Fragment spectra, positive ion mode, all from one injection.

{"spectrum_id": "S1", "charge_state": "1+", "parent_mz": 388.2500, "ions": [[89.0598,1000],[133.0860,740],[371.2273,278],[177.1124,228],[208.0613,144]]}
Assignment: Fragments with one fitting formula: 89.0598 C4H9O2+. Tentative formulas, best first: C20H38NO4S+ 0.29. Retention 2.0 min.

{"spectrum_id": "S2", "charge_state": "1+", "parent_mz": 216.0269, "ions": [[216.0272,1000,"C9H7NNaO4+ precursor"],[157.0264,306,"C8H6NaO2+ loss of CHNO2"],[187.0235,138,"C8H6NNaO3+•"],[195.0179,37],[118.0191,31]]}
Assignment: Best ion formula, uncertain: C9H7NNaO4+. Retention 2.2 min.

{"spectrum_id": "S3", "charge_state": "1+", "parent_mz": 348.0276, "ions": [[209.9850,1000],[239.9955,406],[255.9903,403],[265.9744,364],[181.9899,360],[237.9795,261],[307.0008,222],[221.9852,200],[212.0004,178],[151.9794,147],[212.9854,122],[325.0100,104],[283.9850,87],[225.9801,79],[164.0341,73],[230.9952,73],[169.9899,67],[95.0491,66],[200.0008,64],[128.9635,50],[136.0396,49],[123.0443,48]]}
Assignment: Tentative formulas, best first: C14H10N3O6S+ 0.15. Retention 2.2 min.

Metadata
Species: Zea mays, Bacillus subtilis
MS platform: Q-Exactive
Preparation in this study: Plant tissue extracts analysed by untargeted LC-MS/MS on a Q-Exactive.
Material: root
Time: time point T4
Data set: Corn Time Laps II
Accession: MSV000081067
